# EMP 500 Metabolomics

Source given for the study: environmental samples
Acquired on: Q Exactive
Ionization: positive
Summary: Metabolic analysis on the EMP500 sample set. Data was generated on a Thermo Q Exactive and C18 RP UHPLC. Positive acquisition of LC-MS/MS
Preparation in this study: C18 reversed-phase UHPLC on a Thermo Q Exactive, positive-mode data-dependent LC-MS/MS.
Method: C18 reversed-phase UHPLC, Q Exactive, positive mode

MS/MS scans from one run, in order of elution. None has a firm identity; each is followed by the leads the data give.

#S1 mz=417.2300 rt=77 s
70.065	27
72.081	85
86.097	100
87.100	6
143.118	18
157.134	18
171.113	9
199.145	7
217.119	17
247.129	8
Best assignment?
Small ions: 86.097 C5H12N+, 72.081 C4H10N+, 70.065 C4H8N+. Formula: undetermined. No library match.

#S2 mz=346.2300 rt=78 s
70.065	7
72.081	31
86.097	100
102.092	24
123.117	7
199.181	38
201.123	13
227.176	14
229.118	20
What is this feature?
Small ions: 86.097 C5H12N+, 72.081 C4H10N+, 70.065 C4H8N+. Formula: undetermined. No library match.

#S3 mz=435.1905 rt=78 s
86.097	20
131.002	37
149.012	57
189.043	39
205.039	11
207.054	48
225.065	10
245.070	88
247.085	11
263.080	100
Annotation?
Small ions: 86.097 C5H12N+. Formula: undetermined. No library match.

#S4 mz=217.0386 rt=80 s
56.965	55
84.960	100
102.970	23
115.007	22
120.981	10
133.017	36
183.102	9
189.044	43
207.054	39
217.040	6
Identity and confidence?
Mass differences fit CO to 189.044. Formula: undetermined. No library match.

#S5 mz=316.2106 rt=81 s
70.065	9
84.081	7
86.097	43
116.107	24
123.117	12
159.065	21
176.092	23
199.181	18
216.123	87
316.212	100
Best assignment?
Peaks explained: 216.123 C10H18NO4+, 86.097 C5H12N+. [M+H]+ of C16H29NO5; best candidate, uncertain: COC(=O)CCC(=O)OCCN1C(C)(C)CC(O)CC1(C)C. (p = 0.55).
Candidates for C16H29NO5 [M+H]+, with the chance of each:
  0.55 COC(=O)CCC(=O)OCCN1C(C)(C)CC(O)CC1(C)C
  0.04 C=C(CC(=O)OC)OOCCN1C(C)(C)CC(O)CC1(C)C
  0.41 not listed

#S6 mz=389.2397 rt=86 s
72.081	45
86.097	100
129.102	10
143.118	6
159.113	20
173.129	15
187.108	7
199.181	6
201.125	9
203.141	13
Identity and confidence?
Fragment formulas: 187.108 C8H15N2O3+, 173.129 C8H17N2O2+, 159.113 C7H15N2O2+, 129.102 C6H13N2O+, 86.097 C5H12N+, 72.081 C4H10N+. C17H33N4O6+; most likely C17H32N4O6 as [M+H]+. No structure assigned. Likely class: Polypeptides. (p = 0.86)

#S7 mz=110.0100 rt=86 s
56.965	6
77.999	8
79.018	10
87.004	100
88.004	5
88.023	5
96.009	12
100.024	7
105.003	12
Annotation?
Likely magnesium adduct ion: MgC3H4NO2+. (p = 0.94)

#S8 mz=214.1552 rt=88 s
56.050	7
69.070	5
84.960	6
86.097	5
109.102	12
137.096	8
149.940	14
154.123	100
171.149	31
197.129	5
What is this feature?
Mass differences fit HNCO to 171.149. Main product ions: 171.149 C9H19N2O+, 154.123 C9H16NO+, 137.096 C9H13O+, 109.102 C8H13+, 86.097 C5H12N+, 56.050 C3H6N+. Tentative composition C10H20N3O2+. (p = 0.82).
Candidates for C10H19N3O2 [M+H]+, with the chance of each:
  0.12 2-[1-(aminomethyl)cyclohexyl]-N-carbamoylacetamide, NCC1(CC(=O)NC(N)=O)CCCCC1
  0.07 6-[(4S,5R)-5-methyl-2-oxoimidazolidin-4-yl]hexanamide, CC1NC(=O)NC1CCCCCC(N)=O
  0.81 not listed

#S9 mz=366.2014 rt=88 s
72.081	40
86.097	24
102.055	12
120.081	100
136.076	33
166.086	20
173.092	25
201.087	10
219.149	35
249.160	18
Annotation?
[M+H]+ of C18H27N3O5; a weak lead is Val-Phe-Thr, CC(C)C(N)C(=O)NC(Cc1ccccc1)C(=O)NC(C(=O)O)C(C)O or something close to it. Likely class: Polypeptides. (p = 0.68).
Candidates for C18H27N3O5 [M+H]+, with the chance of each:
  0.68 Val-Phe-Thr, CC(C)C(N)C(=O)NC(Cc1ccccc1)C(=O)NC(C(=O)O)C(C)O
  0.32 not listed

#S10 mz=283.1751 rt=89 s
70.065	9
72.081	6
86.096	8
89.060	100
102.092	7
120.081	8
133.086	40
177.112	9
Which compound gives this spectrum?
Assigned ions: 177.112 C8H17O4+, 133.086 C6H13O3+, 89.060 C4H9O2+. Likely Hexaethylene glycol, OCCOCCOCCOCCOCCOCCO or a close isomer (C12H26O7, [M+H]+). (p = 0.89).
Candidates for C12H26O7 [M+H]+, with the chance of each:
  0.50 Hexaethylene glycol, OCCOCCOCCOCCOCCOCCO
  0.50 not listed

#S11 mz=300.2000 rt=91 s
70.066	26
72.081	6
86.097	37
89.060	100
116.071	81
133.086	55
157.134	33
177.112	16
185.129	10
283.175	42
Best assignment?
Mass differences fit NH3 to 283.175. Tentative composition C12H30NO7+. This ion alone may not settle the call. (p = 0.64)

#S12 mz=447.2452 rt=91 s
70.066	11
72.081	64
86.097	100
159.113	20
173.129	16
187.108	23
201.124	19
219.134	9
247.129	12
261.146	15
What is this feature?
C19H35N4O8+; most likely C19H34N4O8 as [M+H]+. No structure assigned. This scan alone may not settle the call. (p = 0.92).
Candidates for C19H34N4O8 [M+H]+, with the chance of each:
  0.12 CCC(C)C(N)C(=O)NC(C(=O)NC(C(=O)NC(CC(=O)O)C(=O)O)C(C)C)C(C)O (in silico)
  0.88 not listed

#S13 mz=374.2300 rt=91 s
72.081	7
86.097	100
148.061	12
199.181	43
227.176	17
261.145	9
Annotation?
Main product ions: 199.181 C11H23N2O+, 86.097 C5H12N+. [M+H]+ of C17H31N3O6; a weak lead is Ile-Ile-Glu, CCC(C)C(N)C(=O)NC(C(=O)NC(CCC(=O)O)C(=O)O)C(C)CC or something close to it. (p = 0.51).
Candidates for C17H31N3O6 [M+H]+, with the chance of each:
  0.16 Ile-Ile-Glu, CCC(C)C(N)C(=O)NC(C(=O)NC(CCC(=O)O)C(=O)O)C(C)CC
  0.10 Leu-Leu-Glu, CC(C)CC(N)C(=O)NC(CC(C)C)C(=O)NC(CCC(=O)O)C(=O)O
  0.07 Ile-Leu-Glu, CCC(C)C(N)C(=O)NC(CC(C)C)C(=O)NC(CCC(=O)O)C(=O)O
  0.05 Leu-Ile-Glu, CCC(C)C(NC(=O)C(N)CC(C)C)C(=O)NC(CCC(=O)O)C(=O)O
  0.62 not listed

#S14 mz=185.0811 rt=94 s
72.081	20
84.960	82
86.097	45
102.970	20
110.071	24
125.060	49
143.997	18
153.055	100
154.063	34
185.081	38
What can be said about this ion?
Mass differences fit CH4O to 153.055, C2H4O2 to 125.060. Formula: undetermined. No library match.

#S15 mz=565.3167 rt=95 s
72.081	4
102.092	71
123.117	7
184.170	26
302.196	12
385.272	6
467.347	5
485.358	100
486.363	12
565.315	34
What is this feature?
Mass differences fit SO3 to 485.358. Small ions: 123.117 C9H15+. Formula: undetermined. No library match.

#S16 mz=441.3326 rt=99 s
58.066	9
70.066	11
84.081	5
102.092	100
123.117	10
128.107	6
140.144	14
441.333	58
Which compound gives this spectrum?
Fragment formulas: 140.144 C9H18N+, 102.092 C5H12NO+, 70.066 C4H8N+. C24H45N2O5+; most likely C24H44N2O5 as [M+H]+. No structure assigned. Likely class: Piperidines. (p = 0.88).
Candidates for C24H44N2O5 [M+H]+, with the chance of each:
  0.16 CC1(C)CC(OC(=O)CCC(=O)OC2CC(C)(C)N(CCO)C(C)(C)C2)CC(C)(C)N1 (in silico)
  0.84 not listed

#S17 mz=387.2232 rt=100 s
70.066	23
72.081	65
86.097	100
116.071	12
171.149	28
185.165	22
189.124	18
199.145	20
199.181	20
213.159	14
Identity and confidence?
Tentative composition C17H31N4O6+. This ion alone may not settle the call. (p = 0.61)

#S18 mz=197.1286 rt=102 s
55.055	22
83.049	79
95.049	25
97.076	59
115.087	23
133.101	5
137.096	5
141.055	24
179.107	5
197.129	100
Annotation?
Fragments: 115.087 C5H11N2O+, 97.076 C5H9N2+, 95.049 C6H7O+, 83.049 C5H7O+. C10H17N2O2+; most likely C10H16N2O2 as [M+H]+. No structure assigned. (p = 0.84)

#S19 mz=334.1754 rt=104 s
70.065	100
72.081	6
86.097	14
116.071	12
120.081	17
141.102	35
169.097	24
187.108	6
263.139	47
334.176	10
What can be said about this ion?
Peaks explained: 263.139 C14H19N2O3+, 169.097 C8H13N2O2+, 141.102 C7H13N2O+, 120.081 C8H10N+, 86.097 C5H12N+, 70.065 C4H8N+. [M+H]+ of C17H23N3O4; a weak lead is Ala-Phe-Pro, CC(N)C(=O)NC(Cc1ccccc1)C(=O)N1CCCC1C(=O)O or something close to it. (p = 0.52).
Candidates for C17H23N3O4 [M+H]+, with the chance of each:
  0.26 Ala-Phe-Pro, CC(N)C(=O)NC(Cc1ccccc1)C(=O)N1CCCC1C(=O)O
  0.22 Ala-Pro-Phe, CC(N)C(=O)N1CCCC1C(=O)NC(Cc1ccccc1)C(=O)O
  0.52 not listed

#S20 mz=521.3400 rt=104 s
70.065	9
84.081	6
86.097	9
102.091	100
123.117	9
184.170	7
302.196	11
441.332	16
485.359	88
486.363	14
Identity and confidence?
Small ions: 123.117 C9H15+, 86.097 C5H12N+, 70.065 C4H8N+. Formula: undetermined. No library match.

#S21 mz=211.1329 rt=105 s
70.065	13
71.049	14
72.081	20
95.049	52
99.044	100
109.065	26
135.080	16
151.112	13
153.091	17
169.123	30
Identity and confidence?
Mass differences fit C2H2O to 169.123, C2H4O2 to 151.112. Small ions: 72.081 C4H10N+. Formula: undetermined. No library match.

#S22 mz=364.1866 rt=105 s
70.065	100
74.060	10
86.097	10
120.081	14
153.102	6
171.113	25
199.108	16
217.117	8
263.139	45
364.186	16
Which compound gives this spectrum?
Fragments: 263.139 C14H19N2O3+, 199.108 C9H15N2O3+, 171.113 C8H15N2O2+, 70.065 C4H8N+. Likely Thr-Pro-Phe, CC(O)C(N)C(=O)N1CCCC1C(=O)NC(Cc1ccccc1)C(=O)O or a close isomer (C18H25N3O5, [M+H]+). Likely class: Polypeptides. (p = 0.73).
Candidates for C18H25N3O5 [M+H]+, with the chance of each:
  0.73 Thr-Pro-Phe, CC(O)C(N)C(=O)N1CCCC1C(=O)NC(Cc1ccccc1)C(=O)O
  0.27 not listed

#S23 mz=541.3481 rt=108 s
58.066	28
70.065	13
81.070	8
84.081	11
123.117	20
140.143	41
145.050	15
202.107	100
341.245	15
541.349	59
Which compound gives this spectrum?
Peaks explained: 202.107 C9H16NO4+, 140.143 C9H18N+, 123.117 C9H15+, 58.066 C3H8N+. Tentative composition C28H49N2O8+. (p = 0.51)

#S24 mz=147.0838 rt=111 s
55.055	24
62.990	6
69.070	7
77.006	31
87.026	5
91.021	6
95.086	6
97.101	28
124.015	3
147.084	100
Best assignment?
Mass differences fit C4H8 to 91.021. Main product ions: 97.101 C7H13+, 77.006 C2H5OS+, 55.055 C4H7+. C7H15OS+; most likely C7H14OS as [M+H]+. No structure assigned. (p = 0.85)

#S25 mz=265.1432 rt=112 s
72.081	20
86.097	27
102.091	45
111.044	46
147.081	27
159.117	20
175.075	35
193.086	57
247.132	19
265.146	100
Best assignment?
Mass differences fit H2O to 247.132. Small ions: 159.117 C12H15+, 86.097 C5H12N+, 72.081 C4H10N+. Formula: undetermined. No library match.

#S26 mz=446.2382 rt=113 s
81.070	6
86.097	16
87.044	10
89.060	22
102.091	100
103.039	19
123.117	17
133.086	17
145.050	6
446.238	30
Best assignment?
Tentative formulas, best first: C21H36NO9+ (score 0.53, explains 95%). Assuming C21H36NO9+: fragments: 133.086 C6H13O3+, 123.117 C9H15+, 103.039 C4H7O3+, 89.060 C4H9O2+, 87.044 C4H7O2+, 81.070 C6H9+. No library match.

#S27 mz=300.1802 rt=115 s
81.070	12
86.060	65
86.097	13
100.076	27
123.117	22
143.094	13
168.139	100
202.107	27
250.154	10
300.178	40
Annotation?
Mass differences fit C5H8O4 to 168.139. Composition C15H26NO5+; not identified further. This scan alone may not settle the call. (p = 0.91)

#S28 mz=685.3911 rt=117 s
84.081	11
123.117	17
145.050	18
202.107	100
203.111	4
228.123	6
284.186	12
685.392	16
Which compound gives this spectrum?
Fragments: 284.186 C15H26NO4+, 202.107 C9H16NO4+, 145.050 C6H9O4+, 123.117 C9H15+. Tentative composition C34H57N2O12+. (p = 0.67).
Candidates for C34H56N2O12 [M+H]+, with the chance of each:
  0.19 CC1(C)CC(OC(=O)CCC(=O)OC2CC(C)(C)N(CCOC(=O)CCC(=O)O)C(C)(C)C2)CC(C)(C)N1CCOC(=O)CCC(=O)O (in silico)
  0.81 not listed

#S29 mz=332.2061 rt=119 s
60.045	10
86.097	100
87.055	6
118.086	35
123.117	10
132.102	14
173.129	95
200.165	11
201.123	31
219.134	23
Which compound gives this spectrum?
Mass differences fit C5H8O4 to 200.165. Tentative composition C16H30NO6+. This scan alone may not settle the call. (p = 0.90)

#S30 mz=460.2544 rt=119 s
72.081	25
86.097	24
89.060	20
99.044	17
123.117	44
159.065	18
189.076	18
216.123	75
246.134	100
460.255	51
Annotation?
Fragments: 246.134 C11H20NO5+, 216.123 C10H18NO4+. C22H38NO9+; most likely C22H37NO9 as [M+H]+. No structure assigned. (p = 0.83).
Candidates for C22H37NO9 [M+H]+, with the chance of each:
  0.20 COC(=O)CCC(=O)OC1CC(C)(C)N(CCOC(=O)CCC(=O)OCCO)C(C)(C)C1 (in silico)
  0.80 not listed

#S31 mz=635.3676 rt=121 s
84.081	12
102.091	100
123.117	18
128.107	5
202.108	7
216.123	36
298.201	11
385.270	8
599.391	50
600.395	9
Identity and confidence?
Mass differences fit HCl to 599.391. Small ions: 123.117 C9H15+, 84.081 C5H10N+. Formula: undetermined. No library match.

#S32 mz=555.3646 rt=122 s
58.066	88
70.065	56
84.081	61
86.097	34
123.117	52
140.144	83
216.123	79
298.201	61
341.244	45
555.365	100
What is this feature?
Fragment formulas: 216.123 C10H18NO4+, 140.144 C9H18N+, 84.081 C5H10N+, 58.066 C3H8N+. C29H51N2O8+; most likely C29H50N2O8 as [M+H]+. No structure assigned. (p = 0.86)

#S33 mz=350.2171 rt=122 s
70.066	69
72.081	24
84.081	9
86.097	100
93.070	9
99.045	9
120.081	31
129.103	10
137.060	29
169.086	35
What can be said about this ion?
Tentative formulas, best first: C16H32NO7+ (score 0.75, explains 88%). Assuming C16H32NO7+: main product ions: 169.086 C9H13O3+, 137.060 C8H9O2+. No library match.

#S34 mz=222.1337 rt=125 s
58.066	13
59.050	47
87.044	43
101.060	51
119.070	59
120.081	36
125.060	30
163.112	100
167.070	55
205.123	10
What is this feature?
Composition C9H20NO5+; not identified further. This scan alone may not settle the call. (p = 0.97)
